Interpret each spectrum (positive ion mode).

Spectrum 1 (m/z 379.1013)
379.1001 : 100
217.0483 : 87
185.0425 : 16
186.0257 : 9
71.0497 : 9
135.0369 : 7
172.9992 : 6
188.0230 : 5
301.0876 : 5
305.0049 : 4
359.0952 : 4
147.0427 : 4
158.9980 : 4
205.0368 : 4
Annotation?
Likely formula C16H20O9 ([M+Na]+, ion C16H20NaO9+). Elutes at 3.3 min.
Annotated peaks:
71.0497 C4H7O+
147.0427 C7H8NaO2+
185.0425 C6H10NaO5+
217.0483 C10H10NaO4+
379.1001 C16H20NaO9+ precursor

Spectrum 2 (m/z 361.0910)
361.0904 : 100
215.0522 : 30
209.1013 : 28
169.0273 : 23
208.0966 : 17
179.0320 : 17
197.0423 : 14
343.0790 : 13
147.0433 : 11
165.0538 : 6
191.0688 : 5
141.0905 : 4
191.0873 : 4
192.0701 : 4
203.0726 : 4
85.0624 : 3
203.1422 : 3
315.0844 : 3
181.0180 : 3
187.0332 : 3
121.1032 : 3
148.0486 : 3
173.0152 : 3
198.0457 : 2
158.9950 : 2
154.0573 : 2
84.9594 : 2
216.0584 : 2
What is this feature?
Tentatively O=C(C=Cc1ccc(O)cc1)OC1CC(O)(C(=O)O)CC(O)C1O or a related isomer (C16H18O8, [M+Na]+). Elutes at 3.4 min.
Annotated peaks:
141.0905 C8H13O2+
169.0273 C9H6NaO2+
179.0320 C7H8NaO4+
191.0688 C9H12NaO3+
197.0423 C7H10NaO5+
215.0522 C7H12NaO6+
315.0844 C15H16NaO6+
343.0790 C16H16NaO7+
361.0904 C16H18NaO8+ precursor
Candidates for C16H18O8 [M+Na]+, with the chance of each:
O=C(C=Cc1ccc(O)cc1)OC1CC(O)(C(=O)O)CC(O)C1O 0.29
4-P-Coumaroylquinic acid, O=C(C=Cc1ccc(O)cc1)OC1C(O)CC(O)(C(=O)O)CC1O 0.03
something else 0.68

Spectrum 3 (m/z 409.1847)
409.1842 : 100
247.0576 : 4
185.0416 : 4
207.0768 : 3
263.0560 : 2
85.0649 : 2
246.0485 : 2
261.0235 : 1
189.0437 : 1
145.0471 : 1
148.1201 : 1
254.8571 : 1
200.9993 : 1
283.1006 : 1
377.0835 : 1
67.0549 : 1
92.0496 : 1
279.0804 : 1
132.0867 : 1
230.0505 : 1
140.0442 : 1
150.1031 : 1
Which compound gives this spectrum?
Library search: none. Formula: undetermined. Small ions: 92.0496 C6H6N+, 67.0549 C5H7+. Elutes at 3.4 min.

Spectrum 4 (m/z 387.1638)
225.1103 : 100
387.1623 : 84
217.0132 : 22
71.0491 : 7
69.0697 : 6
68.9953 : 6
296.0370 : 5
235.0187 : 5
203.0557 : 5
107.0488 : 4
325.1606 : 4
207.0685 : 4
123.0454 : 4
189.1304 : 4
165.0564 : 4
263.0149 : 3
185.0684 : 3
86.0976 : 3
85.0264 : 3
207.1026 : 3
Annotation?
Likely formula C16H28O9 ([M+Na]+, ion C16H28NaO9+). Elutes at 3.7 min.
Annotated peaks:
68.9953 CH2NaO2+
69.0697 C5H9+
71.0491 C4H7O+
203.0557 C8H11O6+
225.1103 C10H18NaO4+
387.1623 C16H28NaO9+ precursor

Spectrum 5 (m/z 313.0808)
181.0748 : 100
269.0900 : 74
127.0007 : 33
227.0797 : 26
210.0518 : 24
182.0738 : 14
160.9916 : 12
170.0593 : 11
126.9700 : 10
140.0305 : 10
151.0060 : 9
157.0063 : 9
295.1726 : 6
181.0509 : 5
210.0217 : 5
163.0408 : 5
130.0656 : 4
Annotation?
Likely Malonyltryptophan, O=C(O)CC(=O)NC(Cc1c[nH]c2ccccc12)C(=O)O or a close isomer (C14H14N2O5, [M+Na]+). Class: Carboxylic acids and derivatives. Elutes at 3.7 min.
Annotated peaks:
127.0007 C3H4NaO4+
181.0509 C9H9O4+
181.0748 C10H10N2Na+
182.0738 C13H10O+•
210.0518 C11H9NNaO2+
227.0797 C11H12N2NaO2+
269.0900 C13H14N2NaO3+
Candidates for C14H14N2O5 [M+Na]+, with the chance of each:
Malonyltryptophan, O=C(O)CC(=O)NC(Cc1c[nH]c2ccccc12)C(=O)O 0.21
something else 0.79

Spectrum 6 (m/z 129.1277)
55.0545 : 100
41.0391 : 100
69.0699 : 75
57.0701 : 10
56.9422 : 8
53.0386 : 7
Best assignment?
Likely formula C8H16O ([M+H]+, ion C8H17O+). Elutes at 4.8 min.
Annotated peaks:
41.0391 C3H5+
53.0386 C4H5+
55.0545 C4H7+
57.0701 C4H9+
69.0699 C5H9+
Candidates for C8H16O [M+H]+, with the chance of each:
Octanal, CCCCCCCC=O 0.07
2-Ethylhexanal, CCCCC(C=O)CC 0.06
something else 0.87

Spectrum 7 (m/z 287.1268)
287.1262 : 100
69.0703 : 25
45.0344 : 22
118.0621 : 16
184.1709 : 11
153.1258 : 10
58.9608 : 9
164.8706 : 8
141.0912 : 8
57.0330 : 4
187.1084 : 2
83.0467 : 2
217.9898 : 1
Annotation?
Ion formula probably C15H20NaO4+. Elutes at 4.9 min.
Annotated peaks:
45.0344 C2H5O+
57.0330 C3H5O+
69.0703 C5H9+
83.0467 C3H8NaO+
141.0912 C8H13O2+
287.1262 C15H20NaO4+ precursor

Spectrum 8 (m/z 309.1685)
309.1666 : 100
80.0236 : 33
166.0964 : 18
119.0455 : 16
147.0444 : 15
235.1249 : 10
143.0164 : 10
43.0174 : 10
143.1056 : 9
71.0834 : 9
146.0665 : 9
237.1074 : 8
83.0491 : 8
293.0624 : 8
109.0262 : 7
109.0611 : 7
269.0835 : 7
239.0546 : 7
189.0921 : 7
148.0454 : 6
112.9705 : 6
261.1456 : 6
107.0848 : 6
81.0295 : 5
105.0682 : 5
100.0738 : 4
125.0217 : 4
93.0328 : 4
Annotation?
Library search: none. Formula: undetermined. Small ions: 80.0236 C3H2N3+, 43.0174 C2H3O+. Elutes at 5.0 min.

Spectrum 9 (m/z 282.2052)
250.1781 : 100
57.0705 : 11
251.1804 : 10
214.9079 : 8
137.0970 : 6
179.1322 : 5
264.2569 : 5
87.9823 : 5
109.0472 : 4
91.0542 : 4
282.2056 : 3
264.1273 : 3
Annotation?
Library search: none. Formula: undetermined. Neutral losses: CH4O to 250.1781. Small ions: 57.0705 C4H9+. Elutes at 6.0 min.

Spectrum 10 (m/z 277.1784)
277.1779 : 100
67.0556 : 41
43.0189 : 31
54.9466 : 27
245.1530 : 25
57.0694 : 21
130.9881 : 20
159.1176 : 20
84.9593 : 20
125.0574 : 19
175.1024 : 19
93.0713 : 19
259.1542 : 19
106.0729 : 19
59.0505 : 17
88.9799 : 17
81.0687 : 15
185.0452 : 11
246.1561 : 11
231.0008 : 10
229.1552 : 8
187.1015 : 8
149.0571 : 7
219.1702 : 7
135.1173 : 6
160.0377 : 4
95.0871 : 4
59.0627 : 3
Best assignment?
Ion formula probably C15H26NaO3+. A better scan would help confirm this. Elutes at 6.4 min.

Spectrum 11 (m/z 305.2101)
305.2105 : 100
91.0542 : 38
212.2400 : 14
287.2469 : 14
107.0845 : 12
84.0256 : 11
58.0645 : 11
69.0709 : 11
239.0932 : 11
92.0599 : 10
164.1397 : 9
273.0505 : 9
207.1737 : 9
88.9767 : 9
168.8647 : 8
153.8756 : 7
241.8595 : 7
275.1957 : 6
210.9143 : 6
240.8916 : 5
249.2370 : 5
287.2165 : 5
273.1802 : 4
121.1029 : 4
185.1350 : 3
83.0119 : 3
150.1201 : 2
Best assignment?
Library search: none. Formula: undetermined. Small ions: 91.0542 C7H7+, 69.0709 C5H9+, 58.0645 C3H8N+. Elutes at 6.5 min.

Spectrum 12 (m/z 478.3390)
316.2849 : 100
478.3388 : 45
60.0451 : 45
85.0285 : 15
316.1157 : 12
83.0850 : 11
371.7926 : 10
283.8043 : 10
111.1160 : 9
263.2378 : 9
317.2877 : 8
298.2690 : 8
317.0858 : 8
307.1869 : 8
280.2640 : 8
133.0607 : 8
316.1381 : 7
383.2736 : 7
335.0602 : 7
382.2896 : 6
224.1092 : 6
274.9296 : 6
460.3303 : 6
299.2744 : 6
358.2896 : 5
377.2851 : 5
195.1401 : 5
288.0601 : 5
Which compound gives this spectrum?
Ion formula probably C24H48NO8+. Elutes at 6.8 min.
Annotated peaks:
60.0451 C2H6NO+
83.0850 C6H11+
85.0285 C4H5O2+
280.2640 C18H34NO+
299.2744 C22H35+
316.2849 C18H38NO3+
460.3303 C24H46NO7+
478.3388 C24H48NO8+ precursor

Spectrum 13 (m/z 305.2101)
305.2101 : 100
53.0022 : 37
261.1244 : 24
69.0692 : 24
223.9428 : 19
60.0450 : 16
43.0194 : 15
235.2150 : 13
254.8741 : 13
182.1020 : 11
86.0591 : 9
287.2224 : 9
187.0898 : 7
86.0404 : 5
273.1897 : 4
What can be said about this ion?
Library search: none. Formula: undetermined. Small ions: 69.0692 C5H9+, 60.0450 C2H6NO+. Elutes at 6.8 min.

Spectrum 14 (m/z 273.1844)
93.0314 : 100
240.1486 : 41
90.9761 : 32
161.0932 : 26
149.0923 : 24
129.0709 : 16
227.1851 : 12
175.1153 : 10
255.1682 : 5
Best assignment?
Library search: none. Formula: undetermined. Small ions: 129.0709 C10H9+. Elutes at 7.2 min.

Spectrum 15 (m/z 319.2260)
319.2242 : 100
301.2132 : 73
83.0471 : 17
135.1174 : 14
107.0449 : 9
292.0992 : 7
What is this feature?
A weak lead: FA 18:2;O, C18H32O3, [M+Na]+. Elutes at 7.4 min.
Annotated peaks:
83.0471 C3H8NaO+
135.1174 C10H15+
301.2132 C18H30NaO2+
319.2242 C18H32NaO3+ precursor

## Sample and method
Preparation in this study: Apple peel and flesh extracted together with methanol; reverse-phase C18 LC, Agilent 6545 Q-TOF, positive ESI, iterative data-dependent MS/MS at 20 and 40 eV collision energy.
Study design: Pooled quality control sample made from 199 apple fruit samples was analysed by data-dependent iterative MS/MS to support metabolite annotation. Runs differ only in collision energy (20 eV or 40 eV) with five injections each.
Sample: method: positive ESI, C18, iterative data-dependent MS/MS, collision energy 20 eV; run type: pooled QC
Study: Apple Fruit Methanolic Extraction of Metabolites - Data Dependent LC-MSMS
Tags: apple, methanol, fruit, food, metabolomics
